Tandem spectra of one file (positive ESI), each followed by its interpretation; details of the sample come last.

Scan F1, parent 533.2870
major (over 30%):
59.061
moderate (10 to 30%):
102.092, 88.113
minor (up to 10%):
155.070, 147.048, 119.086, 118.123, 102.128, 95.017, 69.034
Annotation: Fragments with one fitting formula: 102.128 C6H16N+, 88.113 C5H14N+, 59.061 C2H7N2+. No formula scored well. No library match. tR 2.0 min.

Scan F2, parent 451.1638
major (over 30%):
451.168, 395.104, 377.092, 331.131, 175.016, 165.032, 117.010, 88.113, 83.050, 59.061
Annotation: Mass differences fit C4H8 to 395.104. Fragments with one fitting formula: 88.113 C5H14N+, 59.061 C2H7N2+. Tentative formulas, best first: C21H28N2O7P+ (score 0.27, explains 89%). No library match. tR 2.1 min.

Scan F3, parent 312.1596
major (over 30%):
312.162 [C19H22NO3+ (precursor)], 227.071 [C14H11O3+ (C5H11N lost)], 169.065 [C12H9O+ (C7H13NO2 lost)], 112.076 [C6H10NO+]
moderate (10 to 30%):
199.076 [C13H11O2+ (C6H11NO lost)], 197.060 [C13H9O2+ (C6H13NO lost)], 141.071 [C11H9+ (C8H13NO3 lost)], 103.076 [C5H11O2+], 69.071 [C5H9+], 59.061
Annotation: [M+H]+ of C19H21NO3; best candidate, uncertain: Piperettine, O=C(C=CC=CC=Cc1ccc2c(c1)OCO2)N1CCCCC1. (p = 0.70). tR 2.3 min.
Chance of each structure for C19H21NO3 [M+H]+: Piperettine, O=C(C=CC=CC=Cc1ccc2c(c1)OCO2)N1CCCCC1 (70%); other (30%)

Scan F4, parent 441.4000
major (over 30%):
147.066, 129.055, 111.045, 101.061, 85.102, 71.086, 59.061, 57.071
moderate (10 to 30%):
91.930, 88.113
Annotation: Fragments with one fitting formula: 88.113 C5H14N+, 85.102 C6H13+, 71.086 C5H11+, 59.061 C2H7N2+, 57.071 C4H9+. No formula scored well. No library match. tR 3.9 min.

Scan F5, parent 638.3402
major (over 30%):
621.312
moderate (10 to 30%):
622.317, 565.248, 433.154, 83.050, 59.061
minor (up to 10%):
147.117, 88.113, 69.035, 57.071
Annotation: Fragments with one fitting formula: 59.061 C2H7N2+. Tentative formulas, best first: C35H48N3O8+ (score 0.10, explains 82%). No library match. tR 4.6 min.

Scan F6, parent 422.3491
major (over 30%):
387.311 [C22H43O5+ (H2O + NH3 lost)], 313.275 [C19H37O3+ (C3H11NO3 lost)]
moderate (10 to 30%):
388.315, 109.102 [C8H13+], 95.086 [C7H11+], 85.102 [C6H13+], 75.045 [C3H7O2+], 71.087 [C5H11+], 57.071 [C4H9+], 57.035 [C3H5O+]
Annotation: [M+NH4]+ of C22H44O6; a weak lead is [3-(2,3-dihydroxypropoxy)-2-hydroxypropyl] hexadecanoate, CCCCCCCCCCCCCCCC(=O)OCC(O)COCC(O)CO or something close to it. (p = 0.52). tR 4.9 min.
Chance of each structure for C22H44O6 [M+NH4]+: [3-(2,3-dihydroxypropoxy)-2-hydroxypropyl] hexadecanoate, CCCCCCCCCCCCCCCC(=O)OCC(O)COCC(O)CO (42%); CC(C)CCCCCCCCCCCCC(=O)OCC(O)COCC(O)CO (5%); CCCCCCCCCCCCCCCC(=O)OC(CO)COCC(O)CO (in silico) (5%); [2-(2,3-dihydroxypropoxy)-3-hydroxypropyl] hexadecanoate, CCCCCCCCCCCCCCCC(=O)OCC(CO)OCC(O)CO (4%); other (44%)

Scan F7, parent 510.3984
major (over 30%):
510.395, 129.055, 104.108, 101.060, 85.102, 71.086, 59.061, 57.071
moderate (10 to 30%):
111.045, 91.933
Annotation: Fragments with one fitting formula: 104.108 C5H14NO+, 85.102 C6H13+, 71.086 C5H11+, 59.061 C2H7N2+, 57.071 C4H9+. No formula scored well. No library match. tR 6.0 min.

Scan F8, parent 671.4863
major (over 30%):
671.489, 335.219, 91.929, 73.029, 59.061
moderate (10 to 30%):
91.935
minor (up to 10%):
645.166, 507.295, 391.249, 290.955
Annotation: Fragments with one fitting formula: 73.029 C3H5O2+, 59.061 C2H7N2+. No formula scored well. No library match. tR 7.1 min.

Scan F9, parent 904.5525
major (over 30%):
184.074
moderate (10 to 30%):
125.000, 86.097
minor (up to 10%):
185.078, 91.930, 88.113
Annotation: Fragments with one fitting formula: 88.113 C5H14N+, 86.097 C5H12N+. No formula scored well. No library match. tR 7.6 min.

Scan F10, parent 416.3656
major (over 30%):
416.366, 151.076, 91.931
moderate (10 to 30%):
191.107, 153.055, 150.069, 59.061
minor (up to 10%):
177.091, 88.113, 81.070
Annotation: Fragments with one fitting formula: 88.113 C5H14N+, 81.070 C6H9+, 59.061 C2H7N2+. No formula scored well. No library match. tR 9.0 min.

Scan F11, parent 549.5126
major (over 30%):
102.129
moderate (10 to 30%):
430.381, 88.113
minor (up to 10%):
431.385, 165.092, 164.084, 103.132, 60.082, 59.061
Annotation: Tentative formulas, best first: C31H70N2O3P+ (score 0.51, explains 75%). Assuming C31H70N2O3P+: peaks explained: 102.129 C6H16N+, 88.113 C5H14N+, 60.082 C3H10N+. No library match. tR 10.0 min.

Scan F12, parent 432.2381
major (over 30%):
167.097, 166.095, 165.092 [C10H13O2+], 71.086 [C5H11+]
moderate (10 to 30%):
178.095, 167.071 [C9H11O3+], 164.115, 119.086 [C9H11+], 85.102 [C6H13+], 57.071 [C4H9+]
Annotation: Best ion formula, uncertain: C24H34NO6+. (p = 0.73). tR 10.0 min.

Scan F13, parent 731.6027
major (over 30%):
184.074
moderate (10 to 30%):
590.561, 589.557, 86.097 [C5H12N+]
minor (up to 10%):
731.609 [C41H84N2O6P+ (precursor)], 125.000 [C2H6O4P+], 85.102 [C6H13+], 71.086 [C5H11+], 57.071 [C4H9+], 57.034
Annotation: Best ion formula, uncertain: C41H84N2O6P+. This scan alone may not settle the call. (p = 0.79). tR 13.5 min.

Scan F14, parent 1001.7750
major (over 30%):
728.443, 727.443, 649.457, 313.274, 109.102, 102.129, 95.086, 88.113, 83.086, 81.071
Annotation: Fragments with one fitting formula: 109.102 C8H13+, 102.129 C6H16N+, 95.086 C7H11+, 88.113 C5H14N+, 83.086 C6H11+, 81.071 C6H9+. No formula scored well. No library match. tR 15.0 min.

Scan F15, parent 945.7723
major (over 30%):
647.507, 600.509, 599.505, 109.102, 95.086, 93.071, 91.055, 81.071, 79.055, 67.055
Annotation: Best ion formula, uncertain: C61H102NO6+. tR 15.6 min.

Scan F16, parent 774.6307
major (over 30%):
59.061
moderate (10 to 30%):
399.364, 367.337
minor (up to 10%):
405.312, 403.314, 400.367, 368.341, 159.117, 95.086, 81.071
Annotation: Fragments with one fitting formula: 159.117 C12H15+, 95.086 C7H11+, 59.061 C2H7N2+. No formula scored well. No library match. tR 15.9 min.

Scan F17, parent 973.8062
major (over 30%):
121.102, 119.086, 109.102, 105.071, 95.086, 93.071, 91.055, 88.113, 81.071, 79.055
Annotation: Fragments with one fitting formula: 121.102 C9H13+, 119.086 C9H11+, 109.102 C8H13+, 105.071 C8H9+, 95.086 C7H11+, 93.071 C7H9+, 91.055 C7H7+, 88.113 C5H14N+, 81.071 C6H9+, 79.055 C6H7+. No formula scored well. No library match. tR 16.0 min.

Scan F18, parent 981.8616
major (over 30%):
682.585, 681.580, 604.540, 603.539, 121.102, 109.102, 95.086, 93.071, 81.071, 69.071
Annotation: Best ion formula, uncertain: C63H114NO6+. Likely class: Glycerolipids. What was isolated is the M+1 isotope of that ion. (p = 0.88). tR 16.9 min.

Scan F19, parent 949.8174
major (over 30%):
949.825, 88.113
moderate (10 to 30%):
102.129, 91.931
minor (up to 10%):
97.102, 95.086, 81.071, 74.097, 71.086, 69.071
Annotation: The ion is C60H110NaO6+. This ion alone may not settle the call. tR 17.2 min.

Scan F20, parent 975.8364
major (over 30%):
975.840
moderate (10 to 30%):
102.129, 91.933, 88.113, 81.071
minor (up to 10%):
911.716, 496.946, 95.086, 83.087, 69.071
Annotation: The ion is C62H112NaO6+. This ion alone may not settle the call. tR 17.3 min.

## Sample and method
Source: Homo sapiens
MS platform: Q-Exactive
Preparation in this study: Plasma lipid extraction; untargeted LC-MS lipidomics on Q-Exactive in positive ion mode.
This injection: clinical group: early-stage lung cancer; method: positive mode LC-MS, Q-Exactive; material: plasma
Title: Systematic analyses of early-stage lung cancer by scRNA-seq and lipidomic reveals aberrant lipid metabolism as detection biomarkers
